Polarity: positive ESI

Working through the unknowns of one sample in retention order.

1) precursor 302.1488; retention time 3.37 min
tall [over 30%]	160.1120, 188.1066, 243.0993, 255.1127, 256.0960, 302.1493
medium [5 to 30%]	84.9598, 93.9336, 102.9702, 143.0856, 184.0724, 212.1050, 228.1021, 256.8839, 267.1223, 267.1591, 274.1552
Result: Losses from the precursor: CO to 274.1552. Fragments with one fitting formula: 160.1120 C11H14N+, 143.0856 C11H11+. Ranked ion formulas (unconfirmed): C16H20N3O3+ (71% of fragment height).

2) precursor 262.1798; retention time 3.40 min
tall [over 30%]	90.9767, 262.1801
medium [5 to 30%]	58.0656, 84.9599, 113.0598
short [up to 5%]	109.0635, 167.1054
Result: Fragments with one fitting formula: 113.0598 C6H9O2+, 58.0656 C3H8N+.

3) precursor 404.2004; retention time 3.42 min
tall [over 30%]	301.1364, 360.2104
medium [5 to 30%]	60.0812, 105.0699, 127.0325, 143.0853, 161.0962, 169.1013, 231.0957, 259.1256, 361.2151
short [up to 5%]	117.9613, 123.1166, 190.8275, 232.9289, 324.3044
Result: Losses from the precursor: CO2 to 360.2104. Ranked ion formulas (unconfirmed): C21H30N3O3S+ (79% of fragment height). If right, neutral C21H29N3O3S, [M+H]+. Under C21H30N3O3S+: fragments: 360.2104 C20H30N3OS+, 301.1364 C17H21N2OS+, 259.1256 C15H19N2S+, 231.0957 C13H15N2S+, 169.1013 C13H13+, 161.0962 C11H13O+, 143.0853 C11H11+, 127.0325 C5H7N2S+, 105.0699 C8H9+, 60.0812 C3H10N+.

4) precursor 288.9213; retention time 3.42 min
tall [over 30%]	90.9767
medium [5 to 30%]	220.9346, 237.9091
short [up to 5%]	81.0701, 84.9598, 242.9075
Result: Reads as inorganic or metal-containing ion. (p = 0.80)

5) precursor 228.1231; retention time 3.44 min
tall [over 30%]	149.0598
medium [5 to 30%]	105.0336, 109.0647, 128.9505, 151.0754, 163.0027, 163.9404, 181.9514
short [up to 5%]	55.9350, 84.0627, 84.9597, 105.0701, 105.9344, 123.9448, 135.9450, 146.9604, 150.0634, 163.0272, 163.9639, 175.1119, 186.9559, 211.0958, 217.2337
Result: [M+NH4]+ of C11H14O4, probably 2-(2-Hydroxyethoxy)ethyl benzoate, O=C(OCCOCCO)c1ccccc1. Class: Benzene and substituted derivatives. (p = 0.76).
Annotated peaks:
151.0754 C9H11O2+ (loss of C2H7NO2)
149.0598 C9H9O2+ (loss of C2H9NO2)
109.0647 C7H9O+
105.0336 C7H5O+ benzoyl
Structure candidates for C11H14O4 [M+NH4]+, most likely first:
2-(2-Hydroxyethoxy)ethyl benzoate, O=C(OCCOCCO)c1ccccc1 (0.76)
none of these (0.24)

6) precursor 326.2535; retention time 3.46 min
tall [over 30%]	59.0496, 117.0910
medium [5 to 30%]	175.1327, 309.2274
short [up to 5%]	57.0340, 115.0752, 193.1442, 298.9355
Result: [M+NH4]+ of C15H32O6, probably PPG (5), CC(O)COC(C)COC(C)COC(C)COC(C)CO. Class: Organooxygen compounds. (p = 0.71).
Annotated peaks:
309.2274 C15H33O6+ (loss of NH3)
175.1327 C9H19O3+
117.0910 C6H13O2+
59.0496 C3H7O+
Structure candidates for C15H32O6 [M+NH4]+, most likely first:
PPG (5), CC(O)COC(C)COC(C)COC(C)COC(C)CO (0.71)
OCCCOCCCOCCCOCCCOCCCO (0.09)
CC(O)COCC(C)OC(C)COCC(C)OC(C)CO (0.03)
none of these (0.17)

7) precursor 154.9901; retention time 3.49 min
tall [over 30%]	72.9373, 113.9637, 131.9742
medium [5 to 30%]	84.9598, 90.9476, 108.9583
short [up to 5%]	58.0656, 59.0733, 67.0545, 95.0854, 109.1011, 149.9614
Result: Reads as inorganic or metal-containing ion. (p = 0.80)

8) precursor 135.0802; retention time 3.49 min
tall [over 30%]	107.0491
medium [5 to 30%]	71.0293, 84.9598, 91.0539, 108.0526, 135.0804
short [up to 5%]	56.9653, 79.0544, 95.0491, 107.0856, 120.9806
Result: Ion formula probably C9H11O+. The call may need more than this one scan. (p = 0.61).
Annotated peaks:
135.0804 precursor
107.0491 C7H7O+ (loss of C2H4)
91.0539 C7H7+ (loss of C2H4O)

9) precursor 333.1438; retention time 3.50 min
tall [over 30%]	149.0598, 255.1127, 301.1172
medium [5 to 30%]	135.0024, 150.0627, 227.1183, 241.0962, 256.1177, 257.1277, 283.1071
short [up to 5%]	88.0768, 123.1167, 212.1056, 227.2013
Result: Likely formula C17H20N2O5 ([M+H]+, ion C17H21N2O5+). (p = 0.82).
Annotated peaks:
301.1172 C16H17N2O4+ (loss of CH4O)
283.1071 C16H15N2O3+ (loss of CH6O2)
257.1277 C15H17N2O2+ (loss of C2H4O3)
255.1127 C15H15N2O2+ (loss of C2H6O3)
241.0962 C14H13N2O2+ (loss of C3H8O3)
227.1183 C14H15N2O+
149.0598 C9H9O2+

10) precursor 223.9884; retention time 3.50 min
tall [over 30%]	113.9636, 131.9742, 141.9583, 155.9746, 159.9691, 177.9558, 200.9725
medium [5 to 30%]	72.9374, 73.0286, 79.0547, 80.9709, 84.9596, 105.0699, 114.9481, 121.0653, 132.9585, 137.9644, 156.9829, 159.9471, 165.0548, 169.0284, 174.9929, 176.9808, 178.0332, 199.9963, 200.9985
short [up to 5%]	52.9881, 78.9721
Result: Reads as inorganic or metal-containing ion. (p = 0.80)

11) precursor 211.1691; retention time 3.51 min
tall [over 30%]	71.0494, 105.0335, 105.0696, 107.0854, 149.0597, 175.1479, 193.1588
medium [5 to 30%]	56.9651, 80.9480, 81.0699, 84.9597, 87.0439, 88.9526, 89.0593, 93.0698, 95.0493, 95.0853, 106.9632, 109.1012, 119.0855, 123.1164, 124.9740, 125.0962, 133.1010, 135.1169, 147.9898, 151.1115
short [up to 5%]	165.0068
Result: Likely formula C13H22O2 ([M+H]+, ion C13H23O2+). (p = 0.87).
Annotated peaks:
193.1588 C13H21O+ (loss of H2O)
175.1479 C13H19+ (loss of 2 H2O)
151.1115 C10H15O+ (loss of C3H8O)
135.1169 C10H15+ (loss of C3H8O2)
133.1010 C10H13+ (loss of C3H10O2)
125.0962 C8H13O+ (loss of C5H10O)
123.1164 C9H15+ (loss of C4H8O2)
109.1012 C8H13+
107.0854 C8H11+
105.0696 C8H9+
95.0853 C7H11+
95.0493 C6H7O+
93.0698 C7H9+
87.0439 C4H7O2+
81.0699 C6H9+
71.0494 C4H7O+

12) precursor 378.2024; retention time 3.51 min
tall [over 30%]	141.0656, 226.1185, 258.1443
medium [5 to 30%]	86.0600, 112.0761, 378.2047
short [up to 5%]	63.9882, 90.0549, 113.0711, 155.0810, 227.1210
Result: Ranked ion formulas (unconfirmed): C19H28N3O5+ (91% of fragment height). If right, neutral C19H27N3O5, [M+H]+. Under C19H28N3O5+: assigned ions: 258.1443 C11H20N3O4+, 226.1185 C10H16N3O3+, 141.0656 C6H9N2O2+, 112.0761 C6H10NO+, 86.0600 C4H8NO+.

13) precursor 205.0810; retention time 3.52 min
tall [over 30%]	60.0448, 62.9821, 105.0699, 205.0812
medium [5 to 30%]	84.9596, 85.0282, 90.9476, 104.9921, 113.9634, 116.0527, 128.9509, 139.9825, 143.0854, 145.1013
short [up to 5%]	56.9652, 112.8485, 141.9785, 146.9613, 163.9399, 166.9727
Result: Fragments with one fitting formula: 145.1013 C11H13+, 143.0854 C11H11+, 105.0699 C8H9+, 85.0282 C4H5O2+, 60.0448 C2H6NO+.

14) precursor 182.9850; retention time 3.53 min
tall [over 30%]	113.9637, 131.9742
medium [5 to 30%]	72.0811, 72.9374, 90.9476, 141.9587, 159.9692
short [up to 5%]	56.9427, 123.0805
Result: Reads as inorganic or metal-containing ion. (p = 0.80)

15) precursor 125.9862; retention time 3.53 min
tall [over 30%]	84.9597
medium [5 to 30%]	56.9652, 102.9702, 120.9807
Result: Probably not a sample metabolite as such: calcium adduct ion, CaC3H4NO2+. (p = 0.65)
